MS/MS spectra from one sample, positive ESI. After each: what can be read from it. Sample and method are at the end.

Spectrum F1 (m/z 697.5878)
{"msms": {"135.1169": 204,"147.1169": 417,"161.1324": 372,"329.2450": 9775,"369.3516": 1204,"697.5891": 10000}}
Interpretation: Ion C47H78NaO2+, likely [M+Na]+ of C47H78O2; structure open. Class: Steroids and steroid derivatives. Confidence 0.95. It comes off at 28.5 min.
Peaks:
m/z 697.5891 C47H78NaO2+ (precursor)
m/z 369.3516 C27H45+
m/z 329.2450 C20H34NaO2+
m/z 147.1169 C11H15+

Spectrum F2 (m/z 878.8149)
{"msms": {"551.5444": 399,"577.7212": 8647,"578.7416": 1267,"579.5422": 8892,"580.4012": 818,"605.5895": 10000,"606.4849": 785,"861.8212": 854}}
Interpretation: The ion is C55H108NO6+. It comes off at 28.5 min.

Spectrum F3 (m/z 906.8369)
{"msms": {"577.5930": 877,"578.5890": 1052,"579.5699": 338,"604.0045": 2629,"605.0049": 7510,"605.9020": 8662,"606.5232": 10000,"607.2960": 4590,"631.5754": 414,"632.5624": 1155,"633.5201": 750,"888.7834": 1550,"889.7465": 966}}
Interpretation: The ion is C57H110NO6+. The selected precursor is its M+2 isotope peak. It comes off at 28.5 min.

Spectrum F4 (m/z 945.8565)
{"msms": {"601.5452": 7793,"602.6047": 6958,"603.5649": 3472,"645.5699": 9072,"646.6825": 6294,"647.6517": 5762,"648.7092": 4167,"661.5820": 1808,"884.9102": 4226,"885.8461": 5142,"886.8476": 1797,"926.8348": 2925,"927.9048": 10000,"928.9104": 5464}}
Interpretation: Tentative composition C59H113N2O6+. This ion alone may not settle the call. It comes off at 28.5 min.

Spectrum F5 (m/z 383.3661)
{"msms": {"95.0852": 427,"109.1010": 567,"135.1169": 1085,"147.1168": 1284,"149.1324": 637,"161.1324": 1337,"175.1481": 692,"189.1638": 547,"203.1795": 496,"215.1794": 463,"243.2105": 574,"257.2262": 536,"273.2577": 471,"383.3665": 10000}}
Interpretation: The ion is C28H47+. Confidence 1.00. It comes off at 28.6 min.
Structure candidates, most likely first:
Campesterol, CC(C)C(C)CCC(C)C1CCC2C3CC=C4CC(O)CCC4(C)C3CCC12C as [M+H-H2O]+ (0.30)
6alpha-hydroxycampestanol, CC(C)C(C)CCC(C)C1CCC2C3CC(O)C4CC(O)CCC4(C)C3CCC12C as [M+H-2H2O]+ (0.04)
none of these (0.66)
Peaks:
m/z 383.3665 C28H47+ (precursor)
m/z 273.2577 C20H33+
m/z 257.2262 C19H29+
m/z 243.2105 C18H27+
m/z 215.1794 C16H23+
m/z 203.1795 C15H23+
m/z 189.1638 C14H21+
m/z 175.1481 C13H19+
m/z 161.1324 C12H17+
m/z 149.1324 C11H17+
m/z 147.1168 C11H15+
m/z 135.1169 C10H15+
m/z 109.1010 C8H13+
m/z 95.0852 C7H11+

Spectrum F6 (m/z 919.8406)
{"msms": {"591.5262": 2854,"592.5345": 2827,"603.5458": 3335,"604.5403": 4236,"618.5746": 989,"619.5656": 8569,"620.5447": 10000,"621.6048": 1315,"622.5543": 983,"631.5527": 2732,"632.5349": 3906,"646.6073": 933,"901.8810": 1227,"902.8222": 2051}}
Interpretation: Tentative composition C57H111N2O6+. This scan alone may not settle the call. Confidence 0.78. It comes off at 28.6 min.
Peaks:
m/z 632.5349 C40H72O5+•
m/z 631.5527 C40H73NO4+•
m/z 619.5656 C40H75O4+
m/z 603.5458 C38H71N2O3+

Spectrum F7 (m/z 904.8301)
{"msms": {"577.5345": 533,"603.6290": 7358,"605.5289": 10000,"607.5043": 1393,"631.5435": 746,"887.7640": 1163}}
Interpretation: The ion is C57H110NO6+. This scan alone may not settle the call. Much of the strong signal is not assigned to this ion. It comes off at 28.7 min.

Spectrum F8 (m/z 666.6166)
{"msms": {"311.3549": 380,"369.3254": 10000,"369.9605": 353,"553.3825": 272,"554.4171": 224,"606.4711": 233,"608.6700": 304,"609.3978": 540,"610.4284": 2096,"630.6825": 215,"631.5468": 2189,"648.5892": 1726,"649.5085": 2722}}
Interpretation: The ion is C45H80NO2+. This scan alone may not settle the call. Much of the strong signal is not assigned to this ion. It comes off at 28.7 min.

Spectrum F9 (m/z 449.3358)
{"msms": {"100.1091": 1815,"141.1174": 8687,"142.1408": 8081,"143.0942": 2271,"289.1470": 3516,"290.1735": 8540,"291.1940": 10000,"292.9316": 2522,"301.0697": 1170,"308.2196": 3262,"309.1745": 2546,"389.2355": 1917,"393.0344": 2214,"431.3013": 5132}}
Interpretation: Tentative composition C26H45N2O4+. It comes off at 28.7 min.

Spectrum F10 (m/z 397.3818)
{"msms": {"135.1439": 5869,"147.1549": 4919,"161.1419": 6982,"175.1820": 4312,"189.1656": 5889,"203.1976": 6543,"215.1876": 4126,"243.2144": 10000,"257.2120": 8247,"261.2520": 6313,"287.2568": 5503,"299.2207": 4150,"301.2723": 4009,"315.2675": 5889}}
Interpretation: Tentative composition C29H49+. This scan alone may not settle the call. Much of the strong signal is not assigned to this ion. It comes off at 28.8 min.

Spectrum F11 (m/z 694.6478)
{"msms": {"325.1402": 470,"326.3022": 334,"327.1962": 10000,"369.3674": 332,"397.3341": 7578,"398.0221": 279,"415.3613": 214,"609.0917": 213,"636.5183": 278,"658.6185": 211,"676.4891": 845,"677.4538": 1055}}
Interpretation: Tentative composition C47H84NO2+. This scan alone may not settle the call. It comes off at 28.9 min.

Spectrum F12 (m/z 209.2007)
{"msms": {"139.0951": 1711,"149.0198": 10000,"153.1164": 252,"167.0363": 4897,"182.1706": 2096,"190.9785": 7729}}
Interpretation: The ion is C13H25N2+. This scan alone may not settle the call. Much of the strong signal is not assigned to this ion. It comes off at 28.9 min.

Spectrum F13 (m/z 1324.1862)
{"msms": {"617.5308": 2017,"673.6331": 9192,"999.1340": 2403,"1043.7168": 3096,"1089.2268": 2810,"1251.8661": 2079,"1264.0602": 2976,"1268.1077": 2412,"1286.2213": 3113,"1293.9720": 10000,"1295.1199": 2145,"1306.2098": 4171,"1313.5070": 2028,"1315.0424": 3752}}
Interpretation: The ion is C90H156NaO4+. This ion alone may not settle the call. It comes off at 29.0 min.

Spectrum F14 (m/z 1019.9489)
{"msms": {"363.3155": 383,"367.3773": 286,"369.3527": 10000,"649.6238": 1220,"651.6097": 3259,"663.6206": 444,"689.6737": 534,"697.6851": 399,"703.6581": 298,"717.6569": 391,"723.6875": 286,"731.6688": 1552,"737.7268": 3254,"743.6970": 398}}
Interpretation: Ion C72H123O2+, likely [M+H]+ of C72H122O2; structure open. This scan alone may not settle the call. Confidence 0.71. It comes off at 29.0 min.
Structure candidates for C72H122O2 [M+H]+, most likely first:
CC(C)CCCC(C)C1CCC2C3CC=C4CC(CCCCCCCCC=CCCCCCCCC(=O)OC5CCC6(C)C(=CCC7C6CCC6(C)C(C(C)CCCC(C)C)CCC76)C5)CCC4(C)C3CCC12C (0.25)
none of these (0.75)
Peaks:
m/z 731.6688 C51H87O2+
m/z 651.6097 C45H79O2+
m/z 369.3527 C27H45+

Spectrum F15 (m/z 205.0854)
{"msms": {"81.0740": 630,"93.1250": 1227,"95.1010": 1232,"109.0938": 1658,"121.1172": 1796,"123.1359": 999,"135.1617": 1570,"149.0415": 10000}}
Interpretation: Tentative composition C12H13O3+. Much of the strong signal is not assigned to this ion. It comes off at 29.0 min.

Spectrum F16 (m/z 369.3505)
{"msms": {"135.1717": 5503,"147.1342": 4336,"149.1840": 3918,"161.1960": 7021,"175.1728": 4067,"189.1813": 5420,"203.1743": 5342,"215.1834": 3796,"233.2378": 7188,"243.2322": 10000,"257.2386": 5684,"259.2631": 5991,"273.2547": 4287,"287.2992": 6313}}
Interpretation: The ion is C27H45+. This scan alone may not settle the call. Much of the strong signal is not assigned to this ion. It comes off at 29.1 min.

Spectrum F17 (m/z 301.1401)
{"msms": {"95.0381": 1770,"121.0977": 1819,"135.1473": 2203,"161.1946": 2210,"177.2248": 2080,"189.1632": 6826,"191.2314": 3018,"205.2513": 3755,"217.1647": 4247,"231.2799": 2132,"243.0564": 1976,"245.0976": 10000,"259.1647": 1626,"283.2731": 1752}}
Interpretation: Tentative composition C16H22NaO4+. This scan alone may not settle the call. It comes off at 29.2 min.

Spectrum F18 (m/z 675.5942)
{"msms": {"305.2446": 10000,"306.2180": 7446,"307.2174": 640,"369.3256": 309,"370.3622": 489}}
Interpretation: Probably CE 18:1, C45H78O2, as [M+Na]+. The selected precursor is its M+2 isotope peak. Confidence 0.86. It comes off at 29.2 min.

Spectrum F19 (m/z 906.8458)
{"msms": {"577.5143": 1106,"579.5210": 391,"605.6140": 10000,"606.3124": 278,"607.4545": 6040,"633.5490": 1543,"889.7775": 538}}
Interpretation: Tentative composition C57H112NO6+. This scan alone may not settle the call. It comes off at 29.2 min.

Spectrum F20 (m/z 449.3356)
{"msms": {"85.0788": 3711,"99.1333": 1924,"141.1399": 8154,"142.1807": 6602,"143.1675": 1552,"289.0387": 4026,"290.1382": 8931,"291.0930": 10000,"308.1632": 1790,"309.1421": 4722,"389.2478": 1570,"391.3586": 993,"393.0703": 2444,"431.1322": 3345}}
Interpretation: Tentative composition C26H45N2O4+. This scan alone may not settle the call. Much of the strong signal is not assigned to this ion. It comes off at 29.5 min.

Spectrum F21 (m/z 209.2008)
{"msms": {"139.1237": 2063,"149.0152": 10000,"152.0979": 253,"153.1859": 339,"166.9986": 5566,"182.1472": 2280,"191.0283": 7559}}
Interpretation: The ion is C13H25N2+. This scan alone may not settle the call. Much of the strong signal is not assigned to this ion. It comes off at 29.6 min.

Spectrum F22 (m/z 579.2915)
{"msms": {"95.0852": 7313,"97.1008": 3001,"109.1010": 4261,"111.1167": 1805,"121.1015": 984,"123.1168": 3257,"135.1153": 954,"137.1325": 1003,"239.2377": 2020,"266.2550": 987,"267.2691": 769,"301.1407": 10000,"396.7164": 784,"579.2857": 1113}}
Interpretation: Tentative composition C32H44NaO8+. Confidence 0.59. It comes off at 29.7 min.
Peaks:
m/z 579.2857 C32H44NaO8+ (precursor)
m/z 301.1407 C16H22NaO4+
m/z 267.2691 C18H35O+
m/z 239.2377 C16H31O+
m/z 137.1325 C10H17+
m/z 123.1168 C9H15+
m/z 121.1015 C9H13+
m/z 111.1167 C8H15+
m/z 109.1010 C8H13+
m/z 97.1008 C7H13+
m/z 95.0852 C7H11+

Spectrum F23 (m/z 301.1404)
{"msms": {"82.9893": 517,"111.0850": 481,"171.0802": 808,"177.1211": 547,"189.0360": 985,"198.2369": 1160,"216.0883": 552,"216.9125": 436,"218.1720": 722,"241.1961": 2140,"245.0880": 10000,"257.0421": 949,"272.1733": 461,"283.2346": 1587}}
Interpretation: Tentative composition C16H22NaO4+. This scan alone may not settle the call. It comes off at 29.7 min.

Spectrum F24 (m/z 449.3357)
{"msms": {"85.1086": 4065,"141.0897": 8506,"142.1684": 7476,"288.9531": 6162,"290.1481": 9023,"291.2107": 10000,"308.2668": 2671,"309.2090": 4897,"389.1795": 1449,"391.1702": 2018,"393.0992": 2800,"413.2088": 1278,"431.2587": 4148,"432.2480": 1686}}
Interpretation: Tentative composition C26H45N2O4+. This scan alone may not settle the call. Much of the strong signal is not assigned to this ion. It comes off at 29.9 min.

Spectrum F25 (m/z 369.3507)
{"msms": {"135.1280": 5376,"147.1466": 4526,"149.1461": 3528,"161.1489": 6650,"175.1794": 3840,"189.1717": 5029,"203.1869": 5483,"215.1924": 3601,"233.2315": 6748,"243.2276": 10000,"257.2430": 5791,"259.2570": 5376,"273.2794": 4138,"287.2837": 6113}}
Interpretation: Tentative composition C27H45+. This scan alone may not settle the call. Much of the strong signal is not assigned to this ion. It comes off at 29.9 min.

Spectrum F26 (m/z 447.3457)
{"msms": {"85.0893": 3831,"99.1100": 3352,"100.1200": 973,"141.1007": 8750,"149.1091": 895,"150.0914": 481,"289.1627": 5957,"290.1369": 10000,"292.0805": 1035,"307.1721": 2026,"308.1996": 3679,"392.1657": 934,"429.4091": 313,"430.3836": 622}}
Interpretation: Tentative composition C28H47O4+. This scan alone may not settle the call. Much of the strong signal is not assigned to this ion. It comes off at 29.9 min.

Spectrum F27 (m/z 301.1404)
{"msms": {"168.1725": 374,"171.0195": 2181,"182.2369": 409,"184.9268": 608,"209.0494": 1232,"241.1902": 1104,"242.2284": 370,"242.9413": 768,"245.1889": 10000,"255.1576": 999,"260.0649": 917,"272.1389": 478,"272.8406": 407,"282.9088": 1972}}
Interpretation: Tentative composition C16H22NaO4+. This scan alone may not settle the call. It comes off at 30.2 min.

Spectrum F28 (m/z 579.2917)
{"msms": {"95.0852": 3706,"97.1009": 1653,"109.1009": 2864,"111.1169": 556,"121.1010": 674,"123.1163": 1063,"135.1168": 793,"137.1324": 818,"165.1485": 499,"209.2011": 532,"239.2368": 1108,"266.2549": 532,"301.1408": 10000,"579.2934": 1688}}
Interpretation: Tentative composition C32H44NaO8+. Confidence 0.59. It comes off at 30.3 min.
Peaks:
m/z 579.2934 C32H44NaO8+ (precursor)
m/z 301.1408 C16H22NaO4+
m/z 239.2368 C16H31O+
m/z 137.1324 C10H17+
m/z 135.1168 C10H15+
m/z 123.1163 C9H15+
m/z 121.1010 C9H13+
m/z 111.1169 C8H15+
m/z 109.1009 C8H13+
m/z 97.1009 C7H13+
m/z 95.0852 C7H11+

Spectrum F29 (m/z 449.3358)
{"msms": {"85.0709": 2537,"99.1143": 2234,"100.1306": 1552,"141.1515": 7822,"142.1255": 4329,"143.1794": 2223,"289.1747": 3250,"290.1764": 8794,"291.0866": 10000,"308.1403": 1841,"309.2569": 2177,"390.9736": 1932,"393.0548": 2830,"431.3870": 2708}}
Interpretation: Tentative composition C26H45N2O4+. Much of the strong signal is not assigned to this ion. It comes off at 30.9 min.

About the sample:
Sample origin: Homo sapiens
Preparation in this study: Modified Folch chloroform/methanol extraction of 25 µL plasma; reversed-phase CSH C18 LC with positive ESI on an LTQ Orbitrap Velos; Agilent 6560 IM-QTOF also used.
Sample: method: LC-MS positive mode, Orbitrap Velos, CSH column; material: plasma; extract: modified Folch chloroform/methanol
Title: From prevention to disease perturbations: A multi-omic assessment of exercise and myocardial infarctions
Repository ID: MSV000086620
